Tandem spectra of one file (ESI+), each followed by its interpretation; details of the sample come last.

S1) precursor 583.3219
- strong: 265.2525 [C18H33O+]; 339.2881 [C21H39O3+]
- medium: 83.0486 [C5H7O+]; 247.2444; 266.2561; 283.2613 [C18H35O2+]; 340.2919; 357.3033
- weak: 71.0842 [C5H11+]; 81.0693 [C6H9+]; 85.1021; 97.1004 [C7H13+]; 121.1004; 137.1326 [C10H17+]; 149.1330 [C11H17+]; 165.1622 [C12H21+]; 248.2435; 265.3344; 284.2643; 315.1536; 358.3023; 565.2948
-> C27H51O11S+; most likely C27H50O11S as [M+H]+. No structure assigned. Likely class: Glycerolipids. (p = 0.89). tR 1151 s.

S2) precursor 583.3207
- strong: 265.2517 [C18H33O+]; 339.2877 [C21H39O3+]
- medium: 83.0487 [C5H7O+]; 121.0991; 135.1158 [C10H15+]; 247.2412 [C18H31+]; 248.2439; 266.2533; 283.2639 [C18H35O2+]; 340.2946; 357.2953; 358.2961
- weak: 83.0858; 95.0859 [C7H11+]; 97.0993; 149.1337; 151.1480 [C11H19+]; 165.1594; 284.2646; 293.0673; 357.3915; 565.2961
-> C27H51O11S+; most likely C27H50O11S as [M+H]+. No structure assigned. Likely class: Glycerolipids. (p = 0.90). tR 1152 s.

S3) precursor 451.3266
- strong: 83.0491 [C5H7O+]; 95.0128 [C5H3O2+]; 203.1781 [C15H23+]
- medium: 81.0680; 84.0513; 95.0858 [C7H11+]; 107.0857 [C8H11+]; 109.1037; 119.0852 [C9H11+]; 121.1013 [C9H13+]; 129.0505; 133.0987; 147.1180 [C11H15+]; 151.0761 [C9H11O2+]; 161.1286; 189.1604; 201.1637 [C15H21+]; 204.1798; 297.1848 [C20H25O2+ (loss of C10H18O)]; 353.2741; 377.2398; 433.3106 [C30H41O2+ (loss of H2O)]
-> Ion formula probably C30H43O3+. This scan alone may not settle the call. (p = 0.76). tR 1157 s.

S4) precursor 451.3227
- strong: 83.0482 [C5H7O+]; 95.0117 [C5H3O2+]; 151.0763 [C9H11O2+]; 203.1817
- medium: 81.0703 [C6H9+]; 107.0832; 109.1008 [C8H13+]; 119.0837 [C9H11+]; 121.1005 [C9H13+]; 122.1029; 133.0995 [C10H13+]; 135.1128; 147.1143; 187.1477 [C14H19+]; 189.1634 [C14H21+]; 201.1717; 204.1816; 323.2701 [C24H35+ (loss of C6H8O3)]; 353.2621; 377.2457 [C26H33O2+ (loss of C4H10O)]; 433.3070 [C30H41O2+ (loss of H2O)]; 434.3258
-> Ion formula probably C30H43O3+. (p = 0.63). tR 1157 s.

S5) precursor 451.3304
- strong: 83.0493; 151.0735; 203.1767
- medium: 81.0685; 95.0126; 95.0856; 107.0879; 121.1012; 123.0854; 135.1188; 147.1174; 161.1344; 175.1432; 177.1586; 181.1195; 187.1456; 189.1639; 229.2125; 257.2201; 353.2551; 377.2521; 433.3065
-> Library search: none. No confident formula. By mass alone: 121.1012 C9H13+, 95.0856 C7H11+, 95.0126 C5H3O2+. tR 1158 s.

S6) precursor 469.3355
- strong: 83.0496 [C5H7O+]
- medium: 83.1053; 89.0580; 107.0825; 125.0604 [C7H9O2+]; 135.1138; 141.0941; 151.0761 [C9H11O2+]; 152.0753; 181.1207 [C11H17O2+]; 189.1751; 203.1769 [C15H23+]; 203.2412; 243.1454; 249.1125 [C14H17O4+]; 315.1867; 353.2433 [C24H33O2+ (loss of C6H12O2)]; 371.2627
- weak: 109.1049; 163.0755 [C10H11O2+]; 295.2053 [C21H27O+ (loss of C9H18O3)]; 297.1804
-> Ion formula probably C30H45O4+. (p = 0.56). tR 1159 s.

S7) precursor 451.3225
- strong: 83.0492 [C5H7O+]
- medium: 95.0127 [C5H3O2+]; 95.0845 [C7H11+]; 121.0982; 135.1164 [C10H15+]; 147.1157 [C11H15+]; 151.0750 [C9H11O2+]; 161.1304; 181.1214 [C11H17O2+]; 187.1498; 189.1623 [C14H21+]; 201.1632 [C15H21+]; 203.1779 [C15H23+]; 377.2554
- weak: 84.0535; 109.0996 [C8H13+]; 197.1305 [C15H17+]; 297.1794; 333.1811; 353.2547; 433.3112 [C30H41O2+ (loss of H2O)]; 451.3193 [precursor]
-> Ion formula probably C30H43O3+. (p = 0.62). tR 1159 s.

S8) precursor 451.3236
- strong: 83.0483 [C5H7O+]
- medium: 95.0108; 107.0843 [C8H11+]; 133.1002 [C10H13+]; 147.1170 [C11H15+]; 151.0740 [C9H11O2+]; 152.0778; 181.1238; 189.1628 [C14H21+]; 203.1782 [C15H23+]
- weak: 89.0650; 109.0980; 119.0827; 125.0571; 135.1138; 149.1556; 161.1300; 163.0740 [C10H11O2+]; 295.2037 [C21H27O+ (loss of C9H16O2)]; 353.2572; 377.2523; 435.3161
-> Ion formula probably C30H43O3+. (p = 0.79). tR 1160 s.

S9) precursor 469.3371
- strong: 83.0491 [C5H7O+]
- medium: 81.0696 [C6H9+]; 95.0879; 125.0595 [C7H9O2+]; 135.1134; 151.0762 [C9H11O2+]; 181.1220 [C11H17O2+]; 315.2000; 353.2483 [C24H33O2+ (loss of C6H12O2)]
- weak: 93.0733; 133.0966; 161.0899; 163.0730; 177.1618 [C13H21+]; 189.1611; 203.1769 [C15H23+]; 269.1875 [C19H25O+]; 297.1800; 354.2531; 371.2588 [C24H35O3+ (loss of C6H10O)]; 372.2657; 377.2938
-> Ion formula probably C30H45O4+. This scan alone may not settle the call. (p = 0.71). tR 1162 s.

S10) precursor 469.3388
- strong: 83.0489 [C5H7O+]
- medium: 125.0605 [C7H9O2+]; 135.1174 [C10H15+]; 151.0748 [C9H11O2+]; 181.1228 [C11H17O2+]; 203.1765; 353.2475 [C24H33O2+ (loss of C6H12O2)]; 371.2565 [C24H35O3+ (loss of C6H10O)]
- weak: 81.0701 [C6H9+]; 84.0509; 89.0599; 109.0630 [C7H9O+]; 109.1026; 119.0909; 137.1338; 144.9084; 163.0787; 165.0921 [C10H13O2+]; 205.0776; 298.1875; 354.2475; 451.3257
-> Ion formula probably C30H45O4+. (p = 0.73). tR 1163 s.

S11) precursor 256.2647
- strong: 256.2628 [precursor]
- medium: 69.0695 [C5H9+ (loss of C11H25NO)]; 88.0766 [C4H10NO+ (loss of C12H24)]; 99.0828; 102.0931; 114.0926 [C6H12NO+ (loss of C10H22)]; 116.1187; 130.1219 [C7H16NO+ (loss of C9H18)]
- weak: 71.0861 [C5H11+ (loss of C11H23NO)]; 74.0588 [C3H8NO+ (loss of C13H26)]; 81.0688 [C6H9+ (loss of C10H25NO)]; 83.0842 [C6H11+ (loss of C10H23NO)]; 85.1031; 87.0415; 95.0450; 103.0929; 121.1021 [C9H13+ (loss of C7H21NO)]; 157.1022; 158.1520 [C9H20NO+ (loss of C7H14)]; 175.1454
-> C16H34NO+; most likely C16H33NO as [M+H]+. No structure assigned. (p = 0.84). tR 1166 s.
Chance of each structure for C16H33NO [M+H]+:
0.23 Palmitamide, CCCCCCCCCCCCCCCC(N)=O
0.77 other

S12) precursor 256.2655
- strong: 88.0755 [C4H10NO+ (loss of C12H24)]; 256.2646 [precursor]
- medium: 71.0472; 71.0854 [C5H11+ (loss of C11H23NO)]; 74.0582; 102.0901 [C5H12NO+ (loss of C11H22)]; 109.0966
- weak: 72.0413; 79.0565; 82.0675; 83.0496 [C5H7O+ (loss of C11H27N)]; 89.0835; 95.0867 [C7H11+ (loss of C9H23NO)]; 111.0777; 113.0593; 116.1073 [C6H14NO+ (loss of C10H20)]
-> [M+H]+ of C16H33NO; probably Palmitamide, CCCCCCCCCCCCCCCC(N)=O or a near isomer. Likely class: Fatty Acyls. (p = 0.75). tR 1166 s.
Chance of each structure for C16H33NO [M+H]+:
0.75 Palmitamide, CCCCCCCCCCCCCCCC(N)=O
0.25 other

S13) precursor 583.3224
- strong: 265.2522 [C18H33O+]; 339.2868 [C21H39O3+]
- medium: 83.0484 [C5H7O+]; 135.1179 [C10H15+]; 247.2421 [C18H31+]; 266.2520; 283.2601 [C18H35O2+]; 340.2925; 357.3030
- weak: 97.1034; 121.1010; 139.1049; 149.1313 [C11H17+]; 151.1484; 163.1477; 165.1663; 201.1515; 209.0135; 248.2455; 284.2642; 321.1467; 358.3018
-> C27H51O11S+; most likely C27H50O11S as [M+H]+. No structure assigned. Likely class: Glycerolipids. (p = 0.90). tR 1171 s.

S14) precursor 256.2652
- strong: 88.0755 [C4H10NO+ (loss of C12H24)]; 256.2626 [precursor]
- medium: 71.0863 [C5H11+ (loss of C11H23NO)]; 74.0588 [C3H8NO+ (loss of C13H26)]; 83.0858 [C6H11+ (loss of C10H23NO)]; 102.0925 [C5H12NO+ (loss of C11H22)]
- weak: 69.0703 [C5H9+ (loss of C11H25NO)]; 81.0706 [C6H9+ (loss of C10H25NO)]; 85.1004 [C6H13+ (loss of C10H21NO)]; 86.0591 [C4H8NO+ (loss of C12H26)]; 100.0745 [C5H10NO+ (loss of C11H24)]; 107.0811; 108.0893; 111.0815 [C7H11O+ (loss of C9H23N)]; 111.1240; 116.1043; 121.0949; 166.0611
-> [M+H]+ of C16H33NO; probably Palmitamide, CCCCCCCCCCCCCCCC(N)=O or a near isomer. Likely class: Fatty Acyls. (p = 0.74). tR 1172 s.
Chance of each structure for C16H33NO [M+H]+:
0.74 Palmitamide, CCCCCCCCCCCCCCCC(N)=O
0.26 other

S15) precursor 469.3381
- strong: 83.0491 [C5H7O+]
- medium: 125.0580 [C7H9O2+]; 151.0765 [C9H11O2+]; 163.0746 [C10H11O2+]; 165.0924; 181.1225 [C11H17O2+]; 295.2131; 353.2473 [C24H33O2+ (loss of C6H12O2)]
- weak: 84.0542; 135.1173 [C10H15+]; 139.0719; 147.1099; 161.0949 [C11H13O+]; 201.1650 [C15H21+]; 203.1796 [C15H23+]; 219.1749 [C15H23O+]; 243.1295; 297.1844 [C20H25O2+ (loss of C10H20O2)]; 335.2268; 336.2345; 371.2550 [C24H35O3+ (loss of C6H10O)]; 434.3136
-> Ion formula probably C30H45O4+. (p = 0.73). tR 1173 s.

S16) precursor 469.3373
- strong: 83.0487 [C5H7O+]
- medium: 151.0742 [C9H11O2+]; 163.0755 [C10H11O2+]; 165.0888; 181.1230 [C11H17O2+]; 353.2507
- weak: 89.0599; 109.1014; 145.0594; 147.0765; 161.0945; 187.1442; 189.1612; 201.1617 [C15H21+]; 203.1776 [C15H23+]; 219.1761; 243.1359; 295.2018; 297.1843 [C20H25O2+ (loss of C10H20O2)]; 335.2347 [C24H31O+ (loss of C6H14O3)]; 354.2564; 371.2535
-> Ion formula probably C30H45O4+. (p = 0.73). tR 1175 s.

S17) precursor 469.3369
- strong: 83.0486 [C5H7O+]
- medium: 135.1168 [C10H15+]; 151.0743 [C9H11O2+]; 163.0759 [C10H11O2+]; 165.0892 [C10H13O2+]; 181.1232 [C11H17O2+]; 201.1631 [C15H21+]; 295.2021 [C21H27O+ (loss of C9H18O3)]; 353.2445 [C24H33O2+ (loss of C6H12O2)]
- weak: 81.0705; 84.0520; 109.1008; 125.0592 [C7H9O2+]; 164.0753; 177.1217; 187.1476; 189.1664; 203.1784; 219.1711; 335.2359 [C24H31O+ (loss of C6H14O3)]; 354.2551; 433.3078 [C30H41O2+ (loss of 2 H2O)]
-> Ion formula probably C30H45O4+. (p = 0.73). tR 1176 s.

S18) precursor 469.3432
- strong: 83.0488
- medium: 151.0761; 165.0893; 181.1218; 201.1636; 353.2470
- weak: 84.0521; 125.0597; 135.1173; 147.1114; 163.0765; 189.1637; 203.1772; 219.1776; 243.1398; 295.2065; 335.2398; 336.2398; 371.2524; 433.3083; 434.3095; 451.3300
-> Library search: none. Ranked ion formulas (unconfirmed): C24H45N4O5+ 0.13. By mass alone: 135.1173 C10H15+. tR 1176 s.

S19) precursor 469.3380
- strong: 83.0490 [C5H7O+]
- medium: 151.0763 [C9H11O2+]; 163.0755 [C10H11O2+]; 165.0921 [C10H13O2+]; 181.1209 [C11H17O2+]; 353.2479 [C24H33O2+ (loss of C6H12O2)]
- weak: 84.0505; 125.0614; 135.1168 [C10H15+]; 147.1176 [C11H15+]; 161.0944 [C11H13O+]; 163.1057; 189.1607; 201.1653 [C15H21+]; 203.1785 [C15H23+]; 295.2060 [C21H27O+ (loss of C9H18O3)]; 297.1910; 335.2332 [C24H31O+ (loss of C6H14O3)]; 354.2482; 371.2531; 433.3063 [C30H41O2+ (loss of 2 H2O)]; 451.3277
-> C30H45O4+; most likely C30H44O4 as [M+H]+. No structure assigned. (p = 0.70). tR 1176 s.

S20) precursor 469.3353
- strong: 83.0486 [C5H7O+]
- medium: 135.1171 [C10H15+]; 151.0744 [C9H11O2+]; 163.0742 [C10H11O2+]; 165.0911 [C10H13O2+]; 181.1222 [C11H17O2+]; 353.2472 [C24H33O2+ (loss of C6H12O2)]
- weak: 81.0688; 84.0508; 109.0983; 125.0577; 145.0661; 161.0937; 189.1631 [C14H21+]; 201.1620 [C15H21+]; 203.1809 [C15H23+]; 243.1378; 295.2046 [C21H27O+ (loss of C9H18O3)]; 335.2361 [C24H31O+ (loss of C6H14O3)]; 354.2461; 371.2537 [C24H35O3+ (loss of C6H10O)]; 433.3072 [C30H41O2+ (loss of 2 H2O)]
-> C30H45O4+; most likely C30H44O4 as [M+H]+. No structure assigned. (p = 0.70). tR 1177 s.

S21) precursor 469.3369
- strong: 83.0490 [C5H7O+]
- medium: 151.0760 [C9H11O2+]; 163.0722; 165.0907 [C10H13O2+]; 181.1212 [C11H17O2+]; 353.2461 [C24H33O2+ (loss of C6H12O2)]
- weak: 81.0700 [C6H9+]; 84.0525; 125.0603 [C7H9O2+]; 135.1164; 161.1006; 187.1479; 189.1695; 201.1644 [C15H21+]; 203.1793 [C15H23+]; 219.1744; 295.2060 [C21H27O+ (loss of C9H18O3)]; 296.2025; 297.1786; 335.2357 [C24H31O+ (loss of C6H14O3)]; 372.2598; 433.3107 [C30H41O2+ (loss of 2 H2O)]
-> Ion formula probably C30H45O4+. (p = 0.73). tR 1177 s.

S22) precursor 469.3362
- strong: 83.0487 [C5H7O+]
- medium: 151.0760 [C9H11O2+]; 165.0898 [C10H13O2+]; 181.1217 [C11H17O2+]; 353.2437 [C24H33O2+ (loss of C6H12O2)]
- weak: 81.0701; 84.0528; 95.0843; 125.0592 [C7H9O2+]; 135.1163 [C10H15+]; 163.0749 [C10H11O2+]; 189.1621; 201.1643 [C15H21+]; 203.1774 [C15H23+]; 219.1702; 243.1330; 295.2023 [C21H27O+ (loss of C9H18O3)]; 297.1826; 335.2395; 354.2522; 371.2599; 433.3075 [C30H41O2+ (loss of 2 H2O)]
-> C30H45O4+; most likely C30H44O4 as [M+H]+. No structure assigned. (p = 0.70). tR 1178 s.

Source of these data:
Organisms in the study include: Myoporeae, Eremophila, Bontia daphnoides, Myoporum
MS platform: micrOTOF-Q II
Study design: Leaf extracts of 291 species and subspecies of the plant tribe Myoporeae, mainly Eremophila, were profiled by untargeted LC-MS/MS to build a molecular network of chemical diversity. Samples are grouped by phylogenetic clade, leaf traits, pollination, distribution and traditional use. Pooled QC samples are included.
Material: leaf extract
Title: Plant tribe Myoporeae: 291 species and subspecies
